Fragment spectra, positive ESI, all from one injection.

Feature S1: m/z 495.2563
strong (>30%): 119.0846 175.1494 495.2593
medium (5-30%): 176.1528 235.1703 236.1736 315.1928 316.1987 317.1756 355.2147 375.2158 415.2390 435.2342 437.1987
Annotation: Losses from the precursor: C2H4O2 to 435.2342, C6H12O6 to 315.1928. Low-mass fragments fit 119.0846 C9H11+. Retention 321 s.

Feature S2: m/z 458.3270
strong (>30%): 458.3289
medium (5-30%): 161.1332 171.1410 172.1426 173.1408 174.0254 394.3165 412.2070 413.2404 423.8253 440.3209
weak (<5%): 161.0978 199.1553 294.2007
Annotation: Tentative composition C28H44NO4+. This scan alone may not settle the call. Retention 324 s.

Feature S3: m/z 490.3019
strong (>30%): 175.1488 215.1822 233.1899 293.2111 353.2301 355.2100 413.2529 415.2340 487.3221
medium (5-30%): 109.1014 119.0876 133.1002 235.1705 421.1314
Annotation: Ion C24H44NO9+, likely [M+NH4]+ of C24H40O9; structure open. This scan alone may not settle the call. Estimated probability 0.73. Retention 322 s.
Peak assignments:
109.1014 = C8H13+
175.1488 = C13H19+
233.1899 = C16H25O+
293.2111 = C18H29O3+
353.2301 = C20H33O5+
355.2100 = C19H31O6+
413.2529 = C22H37O7+

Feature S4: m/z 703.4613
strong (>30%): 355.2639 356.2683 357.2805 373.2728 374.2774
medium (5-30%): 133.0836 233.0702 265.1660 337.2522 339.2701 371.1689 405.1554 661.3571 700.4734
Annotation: Unknown. Retention 323 s.

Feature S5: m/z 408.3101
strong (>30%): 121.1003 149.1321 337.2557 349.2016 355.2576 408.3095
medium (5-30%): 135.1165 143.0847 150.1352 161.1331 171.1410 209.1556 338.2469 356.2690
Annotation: Composition C24H42NO4+; not identified further. Some main peaks are unassigned, so the spectrum may be mixed. Retention 322 s.

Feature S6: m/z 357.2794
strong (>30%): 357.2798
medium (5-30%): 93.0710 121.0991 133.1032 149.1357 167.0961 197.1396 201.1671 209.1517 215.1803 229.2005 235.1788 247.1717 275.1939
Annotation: Tentative composition C24H37O2+. Retention 321 s.

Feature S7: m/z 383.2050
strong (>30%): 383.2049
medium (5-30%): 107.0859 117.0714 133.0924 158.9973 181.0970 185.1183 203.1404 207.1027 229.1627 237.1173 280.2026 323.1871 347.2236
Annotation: Losses from the precursor: C6H12O6 to 203.1404. Low-mass fragments fit 107.0859 C8H11+. Retention 324 s.

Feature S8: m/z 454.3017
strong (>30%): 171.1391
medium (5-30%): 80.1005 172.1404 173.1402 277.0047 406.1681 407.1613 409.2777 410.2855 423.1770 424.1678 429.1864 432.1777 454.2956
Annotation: Composition C21H44NO9+; not identified further. This scan alone may not settle the call. Retention 324 s.

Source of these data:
Species: Homo sapiens
Mass spectrometer: maXis
Study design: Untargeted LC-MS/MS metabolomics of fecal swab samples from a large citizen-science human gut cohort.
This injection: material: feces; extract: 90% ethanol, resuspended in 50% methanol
Data set: AmericanGut3K dataset
Repository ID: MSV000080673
